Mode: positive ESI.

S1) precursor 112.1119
over 40% at m/z 112.1124 [precursor]; 70.0654 [C4H8N+ loss of C3H6].
10 to 40% at m/z 99.9483; 84.0809 [C5H10N+ loss of C2H4]; 90.9478; 81.0700 [C6H9+ loss of CH5N]; 68.0494 [C4H6N+ loss of C3H8].
up to 10% at m/z 58.0652 [C3H8N+ loss of C4H6]; 87.0034; 72.9374; 70.9798; 55.9817; 96.9886; 86.9929; 108.9579; 83.0740; 56.9643; 71.9299; 88.9895; 79.0539; 81.9372; 84.9590; 97.9908; 102.9571; 67.0188; 59.9732; 83.0846 [C6H11+ loss of CH3N]; 68.9818.
ID: Likely formula C7H13N ([M+H]+, ion C7H14N+). (p = 0.76). RT 20.9 min.

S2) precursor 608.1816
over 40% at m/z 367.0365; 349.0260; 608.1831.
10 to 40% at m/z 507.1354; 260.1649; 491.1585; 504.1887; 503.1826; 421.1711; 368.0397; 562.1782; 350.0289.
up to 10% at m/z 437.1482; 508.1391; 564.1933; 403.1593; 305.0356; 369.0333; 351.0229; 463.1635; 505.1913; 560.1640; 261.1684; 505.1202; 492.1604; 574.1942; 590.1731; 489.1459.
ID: Ranked ion formulas (unconfirmed): C32H31N3NaO6S+ 0.16. Precursor loses CH2O2 to 562.1782. RT 20.9 min.

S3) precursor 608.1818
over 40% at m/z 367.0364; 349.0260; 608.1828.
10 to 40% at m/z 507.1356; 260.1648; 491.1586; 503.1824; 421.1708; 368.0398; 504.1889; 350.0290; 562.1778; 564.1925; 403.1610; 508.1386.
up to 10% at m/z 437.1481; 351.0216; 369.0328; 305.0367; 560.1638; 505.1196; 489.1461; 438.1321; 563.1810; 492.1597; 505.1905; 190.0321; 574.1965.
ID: Ranked ion formulas (unconfirmed): C28H35ClN3O8S+ 0.08. Precursor loses CO2 to 564.1925, CH2O2 to 562.1778. RT 20.9 min.

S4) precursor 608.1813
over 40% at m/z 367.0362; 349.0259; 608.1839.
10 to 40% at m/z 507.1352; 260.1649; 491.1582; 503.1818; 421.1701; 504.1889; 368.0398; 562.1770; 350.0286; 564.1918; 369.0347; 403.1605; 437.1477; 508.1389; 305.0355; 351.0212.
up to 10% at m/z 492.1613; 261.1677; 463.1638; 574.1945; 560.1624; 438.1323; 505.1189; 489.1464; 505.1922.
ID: Ranked ion formulas (unconfirmed): C32H31N3NaO6S+ 0.14. Precursor loses CO2 to 564.1918, CH2O2 to 562.1770. RT 21.0 min.

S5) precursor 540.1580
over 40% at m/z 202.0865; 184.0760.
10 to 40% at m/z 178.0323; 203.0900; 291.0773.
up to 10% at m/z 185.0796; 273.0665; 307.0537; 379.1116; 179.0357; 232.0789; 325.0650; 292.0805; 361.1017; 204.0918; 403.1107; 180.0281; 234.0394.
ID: Ranked ion formulas (unconfirmed): C30H26N3O5S+ 0.19; C24H27N3NaO10+ 0.16. RT 21.0 min.

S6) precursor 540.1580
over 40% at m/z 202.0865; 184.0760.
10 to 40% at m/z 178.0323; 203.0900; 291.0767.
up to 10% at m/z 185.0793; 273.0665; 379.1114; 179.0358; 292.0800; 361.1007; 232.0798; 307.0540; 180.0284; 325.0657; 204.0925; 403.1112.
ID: Ranked ion formulas (unconfirmed): C30H26N3O5S+ 0.19. RT 21.0 min.

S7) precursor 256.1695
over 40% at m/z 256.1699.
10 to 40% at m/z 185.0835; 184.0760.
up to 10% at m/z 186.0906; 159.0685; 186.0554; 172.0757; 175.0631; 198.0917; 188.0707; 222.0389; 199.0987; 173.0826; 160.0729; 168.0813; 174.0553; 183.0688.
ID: Ranked ion formulas (unconfirmed): C17H22NO+ 0.92. The first would be C17H21NO as [M+H]+. Under C17H22NO+: peaks explained: 198.0917 C13H12NO+, 186.0906 C12H12NO+, 184.0760 C12H10NO+, 172.0757 C11H10NO+. RT 21.0 min.

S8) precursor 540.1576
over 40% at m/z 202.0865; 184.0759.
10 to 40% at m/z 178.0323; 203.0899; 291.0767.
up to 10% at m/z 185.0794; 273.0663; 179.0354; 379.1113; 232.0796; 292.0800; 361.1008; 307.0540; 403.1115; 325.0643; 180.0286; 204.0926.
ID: Ranked ion formulas (unconfirmed): C24H27N3NaO10+ 0.26; C30H26N3O5S+ 0.18. RT 21.1 min.

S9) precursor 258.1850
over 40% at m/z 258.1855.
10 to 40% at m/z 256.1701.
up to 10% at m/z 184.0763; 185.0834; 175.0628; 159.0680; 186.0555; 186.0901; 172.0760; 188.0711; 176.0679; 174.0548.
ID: The ion is C17H24NO+. RT 21.1 min.

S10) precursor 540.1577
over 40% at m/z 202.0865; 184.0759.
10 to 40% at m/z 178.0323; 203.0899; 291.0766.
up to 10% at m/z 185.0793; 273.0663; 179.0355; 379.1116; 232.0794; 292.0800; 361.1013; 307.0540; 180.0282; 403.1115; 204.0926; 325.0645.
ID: Ranked ion formulas (unconfirmed): C30H26N3O5S+ 0.19. RT 21.1 min.

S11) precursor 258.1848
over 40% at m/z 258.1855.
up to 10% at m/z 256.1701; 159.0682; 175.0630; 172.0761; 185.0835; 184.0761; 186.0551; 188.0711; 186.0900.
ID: The ion is C17H24NO+. RT 21.1 min.

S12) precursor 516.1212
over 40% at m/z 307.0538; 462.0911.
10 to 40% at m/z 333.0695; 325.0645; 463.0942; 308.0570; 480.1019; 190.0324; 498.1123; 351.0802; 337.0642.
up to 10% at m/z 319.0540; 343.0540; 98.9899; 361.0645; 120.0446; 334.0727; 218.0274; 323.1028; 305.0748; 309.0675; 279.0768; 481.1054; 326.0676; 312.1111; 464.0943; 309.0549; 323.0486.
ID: Precursor loses H2O to 498.1123, 2 H2O to 480.1019, 3 H2O to 462.0911. RT 21.1 min.

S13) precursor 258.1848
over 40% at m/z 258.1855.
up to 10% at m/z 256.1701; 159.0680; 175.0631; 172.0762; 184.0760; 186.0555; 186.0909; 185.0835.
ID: The ion is C17H24NO+. RT 21.1 min.

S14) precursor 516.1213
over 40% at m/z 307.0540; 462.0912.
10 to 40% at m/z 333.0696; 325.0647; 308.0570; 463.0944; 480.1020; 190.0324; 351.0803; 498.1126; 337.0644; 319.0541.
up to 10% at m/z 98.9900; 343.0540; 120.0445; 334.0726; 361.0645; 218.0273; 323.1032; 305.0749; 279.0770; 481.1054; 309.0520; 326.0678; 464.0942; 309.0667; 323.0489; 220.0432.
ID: Ranked ion formulas (unconfirmed): C27H22N3O6S+ 0.43. Precursor loses H2O to 498.1126, 2 H2O to 480.1020, 3 H2O to 462.0912. RT 21.2 min.

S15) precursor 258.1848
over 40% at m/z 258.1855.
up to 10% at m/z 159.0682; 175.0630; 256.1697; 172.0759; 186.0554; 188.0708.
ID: Likely formula C17H23NO ([M+H]+, ion C17H24NO+). RT 21.2 min.

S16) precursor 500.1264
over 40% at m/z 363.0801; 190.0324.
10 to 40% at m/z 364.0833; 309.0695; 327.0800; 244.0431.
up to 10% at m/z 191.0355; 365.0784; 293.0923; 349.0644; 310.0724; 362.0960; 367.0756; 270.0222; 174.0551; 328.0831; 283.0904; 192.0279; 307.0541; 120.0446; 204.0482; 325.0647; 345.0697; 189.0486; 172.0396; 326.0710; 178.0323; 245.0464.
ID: Ranked ion formulas (unconfirmed): C27H22N3O5S+ 0.15. RT 21.3 min.

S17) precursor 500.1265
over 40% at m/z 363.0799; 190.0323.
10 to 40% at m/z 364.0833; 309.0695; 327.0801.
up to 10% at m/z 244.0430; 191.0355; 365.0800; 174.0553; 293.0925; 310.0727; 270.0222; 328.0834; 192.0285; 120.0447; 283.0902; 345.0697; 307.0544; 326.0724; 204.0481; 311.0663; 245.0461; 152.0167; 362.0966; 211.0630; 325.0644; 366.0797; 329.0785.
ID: Ranked ion formulas (unconfirmed): C27H22N3O5S+ 0.22. RT 21.4 min.

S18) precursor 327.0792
over 40% at m/z 189.0484 [C10H9N2S+]; 307.0541; 190.0326.
10 to 40% at m/z 308.0563; 161.0249; 191.0421; 128.0529; 172.0428 [C7H10NO2S+]; 190.0520.
up to 10% at m/z 120.0443 [C7H6NO+]; 146.0267 [C5H8NO2S+]; 263.0815 [C16H11N2O2+ loss of CH4OS]; 308.0851; 222.0225 [C10H8NO3S+]; 309.0519; 309.0674; 70.9950 [C3H3S+]; 192.0301; 325.0684; 174.0549; 293.0915; 180.0457; 309.0863; 130.0281; 137.0064; 220.0669; 295.0541; 222.0049.
ID: Tentative composition C17H15N2O3S+. (p = 0.72). RT 21.4 min.

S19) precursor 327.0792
over 40% at m/z 190.0324; 307.0543.
10 to 40% at m/z 189.0484 [C10H9N2S+]; 191.0367; 308.0572; 309.0695 [C17H13N2O2S+ loss of H2O].
up to 10% at m/z 172.0430 [C7H10NO2S+]; 146.0263 [C5H8NO2S+]; 128.0530; 192.0289; 70.9949 [C3H3S+]; 263.0828 [C16H11N2O2+ loss of CH4OS]; 120.0449 [C7H6NO+]; 293.0924 [C17H13N2O3+ loss of H2S]; 222.0217 [C10H8NO3S+]; 309.0516; 325.0674; 161.0247; 178.0321; 204.0106; 310.0756; 130.0292; 279.0611; 192.0461; 220.0670; 308.0867; 146.0607; 129.0556.
ID: Tentative composition C17H15N2O3S+. (p = 0.72). RT 21.4 min.

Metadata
Sample origin: Pseudomonas aeruginosa
Acquired on: maXis
Preparation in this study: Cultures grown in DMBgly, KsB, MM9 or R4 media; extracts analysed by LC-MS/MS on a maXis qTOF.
Strain: TUEPA
Medium: DMBgly
Study: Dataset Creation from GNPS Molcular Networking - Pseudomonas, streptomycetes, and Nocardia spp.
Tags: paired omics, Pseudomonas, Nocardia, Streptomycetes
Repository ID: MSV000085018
